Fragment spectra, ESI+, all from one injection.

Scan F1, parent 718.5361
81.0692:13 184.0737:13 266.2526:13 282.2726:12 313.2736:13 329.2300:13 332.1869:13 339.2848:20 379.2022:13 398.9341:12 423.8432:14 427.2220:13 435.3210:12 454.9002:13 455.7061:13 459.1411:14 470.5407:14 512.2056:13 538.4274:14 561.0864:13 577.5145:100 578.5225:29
Ion formula probably C39H77NO8P+. Elutes at 398 s.

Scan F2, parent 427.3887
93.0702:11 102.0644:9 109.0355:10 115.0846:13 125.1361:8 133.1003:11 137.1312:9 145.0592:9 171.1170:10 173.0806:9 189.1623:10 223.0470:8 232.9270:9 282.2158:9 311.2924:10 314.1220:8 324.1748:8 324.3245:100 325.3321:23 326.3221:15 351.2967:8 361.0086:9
Ion formula probably C25H51N2O3+. A better scan would help confirm this. Estimated probability 0.72. Elutes at 408 s.
Structure candidates for C25H50N2O3 [M+H]+, most likely first: carboxymethyl-dimethyl-[3-(octadecanoylamino)propyl]azanium, CCCCCCCCCCCCCCCCCC(=O)NCCC[N+](C)(C)CC(=O)[O-] 0.28 | CC(C)CCCCCCCCCCCCCCC(=O)NCCC[N+](C)(C)CC(=O)[O-] 0.07 | something else 0.65
Assigned peaks: 324.3245: C21H42NO+ | 311.2924: C20H39O2+ | 189.1623: C14H21+ | 171.1170: C13H15+ | 137.1312: C10H17+ | 133.1003: C10H13+ | 93.0702: C7H9+

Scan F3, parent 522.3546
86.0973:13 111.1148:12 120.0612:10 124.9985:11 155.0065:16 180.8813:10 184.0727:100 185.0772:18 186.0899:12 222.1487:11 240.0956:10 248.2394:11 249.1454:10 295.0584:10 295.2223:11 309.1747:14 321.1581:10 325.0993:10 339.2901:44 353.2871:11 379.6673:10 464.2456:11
Ion formula probably C26H53NO7P+. Likely class: Glycerophospholipids. Estimated probability 0.81. Elutes at 415 s.
Assigned peaks: 339.2901: C21H39O3+ | 222.1487: C13H20NO2+ | 184.0727: C5H15NO4P+ | 124.9985: C2H6O4P+ | 86.0973: C5H12N+

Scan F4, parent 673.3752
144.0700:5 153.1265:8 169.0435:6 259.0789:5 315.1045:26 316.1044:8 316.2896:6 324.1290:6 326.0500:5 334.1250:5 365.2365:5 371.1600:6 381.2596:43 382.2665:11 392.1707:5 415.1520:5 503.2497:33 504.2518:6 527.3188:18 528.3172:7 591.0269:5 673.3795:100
Ion formula probably C32H58NaO13+. Likely class: Fatty Acyls. Estimated probability 0.57. Elutes at 416 s.
Structure candidates for C32H58O13 [M+Na]+, most likely first: Rha-Rha-C10-C10, CCCCCCCC(CC(=O)O)OC(=O)CC(CCCCCCC)OC1OC(C)C(O)C(O)C1OC1OC(C)C(O)C(O)C1O 0.38 | CCCCCCCC(CC(=O)O)OC(=O)CC(CCCCCCC)OC1OC(C)C(O)C(OC2OC(C)C(O)C(O)C2O)C1O 0.06 | something else 0.56
Assigned peaks: 673.3795: precursor | 527.3188: C26H48NaO9+ | 503.2497: C24H39O11+ | 381.2596: C20H38NaO5+ | 326.0500: C10H14O12+• | 153.1265: C10H17O+

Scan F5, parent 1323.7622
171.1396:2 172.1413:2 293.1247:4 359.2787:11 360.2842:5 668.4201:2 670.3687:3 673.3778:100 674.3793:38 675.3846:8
The ion is C64H116NaO26+. This ion alone may not settle the call. Much of the strong signal is not assigned to this ion. Elutes at 418 s.

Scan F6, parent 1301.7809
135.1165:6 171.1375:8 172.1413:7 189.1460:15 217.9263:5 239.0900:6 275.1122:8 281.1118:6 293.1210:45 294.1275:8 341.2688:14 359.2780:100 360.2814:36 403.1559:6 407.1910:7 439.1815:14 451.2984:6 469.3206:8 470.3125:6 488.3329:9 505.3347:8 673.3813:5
Likely formula C64H116O26 ([M+H]+, ion C64H117O26+). Estimated probability 0.77. Elutes at 420 s.
Assigned peaks: 505.3347: C26H49O9+ | 451.2984: C33H39O+ | 439.1815: C18H31O12+ | 407.1910: C18H31O10+ | 403.1559: C25H23O5+ | 359.2780: C20H39O5+ | 341.2688: C20H37O4+ | 293.1210: C12H21O8+ | 275.1122: C12H19O7+ | 239.0900: C12H15O5+ | 171.1375: C10H19O2+ | 135.1165: C10H15+

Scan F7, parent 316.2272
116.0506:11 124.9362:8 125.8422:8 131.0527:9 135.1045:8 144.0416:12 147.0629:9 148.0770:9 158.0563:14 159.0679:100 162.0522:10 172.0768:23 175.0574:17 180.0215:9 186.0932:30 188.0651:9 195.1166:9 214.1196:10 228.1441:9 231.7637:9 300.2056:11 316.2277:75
Likely formula C20H29NO2 ([M+H]+, ion C20H30NO2+). Elutes at 423 s.

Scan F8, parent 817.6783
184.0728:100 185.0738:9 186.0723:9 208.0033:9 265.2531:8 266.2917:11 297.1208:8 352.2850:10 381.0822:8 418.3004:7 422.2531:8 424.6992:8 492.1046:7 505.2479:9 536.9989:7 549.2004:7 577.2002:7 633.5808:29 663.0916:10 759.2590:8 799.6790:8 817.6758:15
Probably PC O-38:2, C46H90NO7P, as [M+NH4]+. Estimated probability 0.74. Elutes at 428 s.
Assigned peaks: 817.6758: precursor | 352.2850: C21H38NO3+ | 265.2531: C18H33O+ | 184.0728: C5H15NO4P+

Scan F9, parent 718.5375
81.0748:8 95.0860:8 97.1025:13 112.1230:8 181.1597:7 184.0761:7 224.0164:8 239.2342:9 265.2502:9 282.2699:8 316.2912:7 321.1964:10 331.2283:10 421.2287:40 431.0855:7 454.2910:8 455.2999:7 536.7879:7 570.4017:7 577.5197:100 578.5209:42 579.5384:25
The ion is C39H77NO8P+. Likely class: Glycerophospholipids. A better scan would help confirm this. Estimated probability 0.91. Elutes at 430 s.
Assigned peaks: 579.5384: C37H71O4+ | 577.5197: C37H69O4+ | 454.2910: C21H45NO7P+ | 265.2502: C18H33O+ | 184.0761: C12H10NO+ | 181.1597: C12H21O+ | 95.0860: C7H11+

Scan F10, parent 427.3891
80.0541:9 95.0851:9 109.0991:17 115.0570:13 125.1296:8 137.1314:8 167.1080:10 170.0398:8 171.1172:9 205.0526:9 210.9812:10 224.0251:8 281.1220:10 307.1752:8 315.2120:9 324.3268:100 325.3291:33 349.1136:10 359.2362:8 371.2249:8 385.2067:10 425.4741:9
Likely formula C25H50N2O3 ([M+H]+, ion C25H51N2O3+). Estimated probability 0.74. Elutes at 439 s.
Structure candidates for C25H50N2O3 [M+H]+, most likely first: carboxymethyl-dimethyl-[3-(octadecanoylamino)propyl]azanium, CCCCCCCCCCCCCCCCCC(=O)NCCC[N+](C)(C)CC(=O)[O-] 0.44 | CC(C)CCCCCCCCCCCCCCC(=O)NCCC[N+](C)(C)CC(=O)[O-] 0.11 | something else 0.45
Assigned peaks: 324.3268: C21H42NO+ | 171.1172: C13H15+ | 137.1314: C10H17+ | 95.0851: C7H11+

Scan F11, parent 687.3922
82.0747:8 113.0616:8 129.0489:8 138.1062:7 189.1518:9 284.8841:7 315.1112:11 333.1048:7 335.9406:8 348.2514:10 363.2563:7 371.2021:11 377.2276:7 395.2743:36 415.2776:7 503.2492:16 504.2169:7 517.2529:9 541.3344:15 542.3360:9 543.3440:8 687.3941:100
Ion formula probably C33H60NaO13+. Elutes at 440 s.

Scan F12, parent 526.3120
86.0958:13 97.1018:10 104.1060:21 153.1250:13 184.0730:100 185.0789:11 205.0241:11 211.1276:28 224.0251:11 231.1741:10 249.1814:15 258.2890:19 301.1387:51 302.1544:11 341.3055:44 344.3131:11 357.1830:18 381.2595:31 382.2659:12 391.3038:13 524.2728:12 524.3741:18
Tentatively the lipid LPS 18:0 (C24H48NO9P, [M+H]+). A better scan would help confirm this. Estimated probability 0.54. Elutes at 447 s.
Assigned peaks: 391.3038: C21H43O6+ | 344.3131: C20H42NO3+ | 341.3055: C21H41O3+ | 301.1387: C11H26O7P+ | 231.1741: C16H23O+ | 205.0241: C7H10O5P+ | 184.0730: C5H15NO4P+ | 104.1060: C5H14NO+ | 97.1018: C7H13+ | 86.0958: C5H12N+

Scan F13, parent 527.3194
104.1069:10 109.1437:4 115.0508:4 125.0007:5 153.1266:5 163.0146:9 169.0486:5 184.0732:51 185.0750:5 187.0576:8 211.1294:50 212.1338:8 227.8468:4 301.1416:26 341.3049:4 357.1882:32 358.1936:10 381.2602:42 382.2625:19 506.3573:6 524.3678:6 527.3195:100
Losses from the precursor: C6H10O4 to 381.2602. By mass alone: 104.1069 C5H14NO+. No formula scored well. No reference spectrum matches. Elutes at 449 s.

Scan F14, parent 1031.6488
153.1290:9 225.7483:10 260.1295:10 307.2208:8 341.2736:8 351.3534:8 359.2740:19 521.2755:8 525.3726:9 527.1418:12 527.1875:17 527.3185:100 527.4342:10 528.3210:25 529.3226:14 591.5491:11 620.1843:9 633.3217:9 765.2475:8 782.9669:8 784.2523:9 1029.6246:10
Ion formula probably C52H96NaO18+. A better scan would help confirm this. Much of the strong signal is not assigned to this ion. Elutes at 451 s.

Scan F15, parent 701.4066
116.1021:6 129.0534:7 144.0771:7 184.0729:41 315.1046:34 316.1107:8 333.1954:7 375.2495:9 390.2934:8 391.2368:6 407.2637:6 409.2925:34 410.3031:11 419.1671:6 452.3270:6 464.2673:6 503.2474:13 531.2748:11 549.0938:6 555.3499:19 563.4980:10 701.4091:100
Losses from the precursor: C6H10O4 to 555.3499. Formula candidates: C41H54FN4O5+ (88% of fragment height). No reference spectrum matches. Elutes at 458 s.

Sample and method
Species: Pseudomonas aeruginosa
Acquired on: maXis
Treatment: no bicarbonate (control)
Strain: PACF08
Study: Bicarbonate and Pseudomonas 3D
